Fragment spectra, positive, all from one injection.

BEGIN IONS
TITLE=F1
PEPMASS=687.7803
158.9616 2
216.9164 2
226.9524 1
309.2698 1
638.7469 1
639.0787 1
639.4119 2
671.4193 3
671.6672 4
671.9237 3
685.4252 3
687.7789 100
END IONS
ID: Likely inorganic or metal-containing ion. A better scan would help confirm this. Eluted at 621 s.

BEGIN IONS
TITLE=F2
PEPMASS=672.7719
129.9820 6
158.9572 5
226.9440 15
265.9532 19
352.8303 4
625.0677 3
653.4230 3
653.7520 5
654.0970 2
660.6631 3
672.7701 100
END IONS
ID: Likely inorganic or metal-containing ion. Eluted at 623 s.

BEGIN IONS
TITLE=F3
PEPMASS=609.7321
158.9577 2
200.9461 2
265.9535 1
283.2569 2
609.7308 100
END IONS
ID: Likely inorganic or metal-containing ion. Eluted at 625 s.

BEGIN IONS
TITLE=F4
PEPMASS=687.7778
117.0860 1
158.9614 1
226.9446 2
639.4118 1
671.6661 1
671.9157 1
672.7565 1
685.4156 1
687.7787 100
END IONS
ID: Likely inorganic or metal-containing ion. Eluted at 626 s.

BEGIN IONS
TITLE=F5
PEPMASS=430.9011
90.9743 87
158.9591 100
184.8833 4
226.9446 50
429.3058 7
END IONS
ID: Likely inorganic or metal-containing ion. Eluted at 629 s.

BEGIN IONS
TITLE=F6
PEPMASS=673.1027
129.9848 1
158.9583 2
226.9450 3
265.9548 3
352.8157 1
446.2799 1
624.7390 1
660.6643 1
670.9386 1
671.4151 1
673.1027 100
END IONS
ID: Likely inorganic or metal-containing ion. Eluted at 629 s.

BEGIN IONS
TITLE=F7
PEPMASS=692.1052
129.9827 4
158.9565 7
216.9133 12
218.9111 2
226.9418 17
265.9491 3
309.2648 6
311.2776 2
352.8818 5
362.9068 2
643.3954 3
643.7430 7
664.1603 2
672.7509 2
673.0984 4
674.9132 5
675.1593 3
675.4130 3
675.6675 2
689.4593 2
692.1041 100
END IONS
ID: Likely inorganic or metal-containing ion. Eluted at 638 s.

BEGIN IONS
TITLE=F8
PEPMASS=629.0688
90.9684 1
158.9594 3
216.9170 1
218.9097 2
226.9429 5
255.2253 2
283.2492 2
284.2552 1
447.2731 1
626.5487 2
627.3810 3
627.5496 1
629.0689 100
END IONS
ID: Likely inorganic or metal-containing ion. Eluted at 639 s.

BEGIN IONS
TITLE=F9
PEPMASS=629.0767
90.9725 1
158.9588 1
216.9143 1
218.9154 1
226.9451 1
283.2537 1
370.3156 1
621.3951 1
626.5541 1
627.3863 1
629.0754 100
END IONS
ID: Likely inorganic or metal-containing ion. Eluted at 644 s.

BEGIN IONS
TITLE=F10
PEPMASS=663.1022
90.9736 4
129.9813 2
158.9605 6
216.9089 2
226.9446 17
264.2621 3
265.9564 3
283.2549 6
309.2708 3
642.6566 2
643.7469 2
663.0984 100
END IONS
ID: Likely inorganic or metal-containing ion. Eluted at 649 s.

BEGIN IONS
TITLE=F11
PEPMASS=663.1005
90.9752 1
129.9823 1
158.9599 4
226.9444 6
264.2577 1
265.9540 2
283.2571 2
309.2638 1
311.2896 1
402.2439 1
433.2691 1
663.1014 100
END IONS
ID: Likely inorganic or metal-containing ion. Eluted at 653 s.

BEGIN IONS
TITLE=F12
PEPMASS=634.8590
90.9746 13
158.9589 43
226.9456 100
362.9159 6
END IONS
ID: Likely inorganic or metal-containing ion. Eluted at 657 s.

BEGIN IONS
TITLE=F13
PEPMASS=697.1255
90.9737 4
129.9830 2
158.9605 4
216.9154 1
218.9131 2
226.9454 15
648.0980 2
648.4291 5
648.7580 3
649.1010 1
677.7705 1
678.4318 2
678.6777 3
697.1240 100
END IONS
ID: Likely inorganic or metal-containing ion. Eluted at 659 s.

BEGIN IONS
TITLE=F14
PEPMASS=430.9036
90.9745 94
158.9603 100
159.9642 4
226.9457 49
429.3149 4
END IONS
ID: Likely inorganic or metal-containing ion. A better scan would help confirm this. Eluted at 662 s.

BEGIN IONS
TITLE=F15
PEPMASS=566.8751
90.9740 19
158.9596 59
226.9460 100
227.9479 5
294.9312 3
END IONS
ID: Likely inorganic or metal-containing ion. Eluted at 662 s.

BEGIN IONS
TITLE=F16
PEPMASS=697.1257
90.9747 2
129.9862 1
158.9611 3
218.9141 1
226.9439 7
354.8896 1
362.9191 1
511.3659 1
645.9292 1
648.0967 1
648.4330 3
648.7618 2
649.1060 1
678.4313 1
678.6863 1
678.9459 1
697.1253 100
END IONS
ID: Likely inorganic or metal-containing ion. Eluted at 662 s.

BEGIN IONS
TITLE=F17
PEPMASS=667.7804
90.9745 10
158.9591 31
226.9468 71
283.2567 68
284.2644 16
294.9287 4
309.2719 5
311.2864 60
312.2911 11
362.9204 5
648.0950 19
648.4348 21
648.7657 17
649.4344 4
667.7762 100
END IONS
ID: Likely inorganic or metal-containing ion. A better scan would help confirm this. Eluted at 668 s.

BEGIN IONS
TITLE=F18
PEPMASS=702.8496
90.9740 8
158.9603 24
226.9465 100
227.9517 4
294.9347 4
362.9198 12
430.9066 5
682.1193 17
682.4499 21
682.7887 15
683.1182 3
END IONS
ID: Reads as salt cluster ion (C7H14O21P2Na9+). Eluted at 671 s.

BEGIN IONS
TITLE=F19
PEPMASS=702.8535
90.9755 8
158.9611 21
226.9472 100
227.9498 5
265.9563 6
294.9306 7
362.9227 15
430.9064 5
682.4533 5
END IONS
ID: Reads as salt cluster ion (C7H14O21P2Na9+). Eluted at 684 s.

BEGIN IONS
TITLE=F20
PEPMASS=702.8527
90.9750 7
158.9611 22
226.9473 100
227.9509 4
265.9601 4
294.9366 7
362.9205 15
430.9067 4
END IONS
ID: Reads as salt cluster ion (C7H14O21P2Na9+). Eluted at 686 s.

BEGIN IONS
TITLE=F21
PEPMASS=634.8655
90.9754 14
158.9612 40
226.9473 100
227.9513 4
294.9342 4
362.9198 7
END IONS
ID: Likely inorganic or metal-containing ion. Eluted at 688 s.

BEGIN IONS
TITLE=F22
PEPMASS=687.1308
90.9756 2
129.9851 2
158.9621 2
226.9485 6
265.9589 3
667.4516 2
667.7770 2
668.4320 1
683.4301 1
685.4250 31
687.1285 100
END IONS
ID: Likely inorganic or metal-containing ion. A better scan would help confirm this. Eluted at 691 s.

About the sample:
Organism or sample type: Mus musculus
Mass spectrometer: impact
Preparation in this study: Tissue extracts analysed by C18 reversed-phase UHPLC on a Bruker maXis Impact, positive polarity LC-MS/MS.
Material: vagina
Method: C18 RP-UHPLC positive maXis Impact
Treatment: Candida colonization
